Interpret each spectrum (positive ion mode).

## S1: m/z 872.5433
(89.0592, 100) C4H9O2+ (piece *CCOCCO)
(133.0854, 84) C6H13O3+ (piece *CCOCCOCCO)
(87.0435, 23) C4H7O2+
(177.1115, 19) C8H17O4+ (piece *CCOCCOCCOCCO)
(131.0703, 10) C6H11O3+
(175.0949, 6) C8H15O4+
(107.0694, 4) C4H11O3+ (piece *OCCOCCO)
(298.2454, 3)
(64.0450, 3)
(329.2769, 3)
Assignment: Likely OCCOCCOCCOCCOCCOCCOCCOCCOCCOCCOCCOCCOCCOCCOCCOCCOCCOCCOCCO (C38H78O20, [M+NH4]+). Class: Organooxygen compounds. (p = 0.73). RT 290 s.
Ranked candidates for C38H78O20 [M+NH4]+: 73% OCCOCCOCCOCCOCCOCCOCCOCCOCCOCCOCCOCCOCCOCCOCCOCCOCCOCCOCCO; 27% other

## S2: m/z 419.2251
(419.2238, 100) precursor
(347.2030, 34) C15H32NaO7+
(348.2065, 6)
(234.1482, 1)
Assignment: Ion C18H36NaO9+, likely [M+Na]+ of C18H36O9; structure open. Class: Carboxylic acids and derivatives. This scan alone may not settle the call. (p = 0.84). RT 289 s.
Ranked candidates for C18H36O9 [M+Na]+: 5% CCCOCCOCCOCCOCCOCCOCCOCCC(=O)O; 3% O=C(O)CCOCCCOCCCOCCCOCCCOCC(O)CO (in silico); 3% CC(C)OCCOCCOCCOCCOCCOCCOCCC(=O)O; 89% other

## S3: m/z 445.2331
(267.1693, 100) C14H23N2O3+
(250.1428, 73) C14H20NO3+
(445.2355, 11) precursor
(137.0590, 10) C8H9O2+
(72.0803, 8) C4H10N+
(249.1581, 3)
(179.0692, 3)
(89.0592, 2)
(133.0851, 2)
(267.1461, 2)
Assignment: [M+H]+ of C24H32N2O6; best candidate, uncertain: JBIR-94, COc1cc(CCC(=O)NCCCCNC(=O)CCc2ccc(O)c(OC)c2)ccc1O. Class: Phenols. (p = 0.68). RT 288 s.
Ranked candidates for C24H32N2O6 [M+H]+: 68% JBIR-94, COc1cc(CCC(=O)NCCCCNC(=O)CCc2ccc(O)c(OC)c2)ccc1O; 32% other

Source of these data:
Source given for the study: environmental samples
MS platform: LTQ Orbitrap Elite
Run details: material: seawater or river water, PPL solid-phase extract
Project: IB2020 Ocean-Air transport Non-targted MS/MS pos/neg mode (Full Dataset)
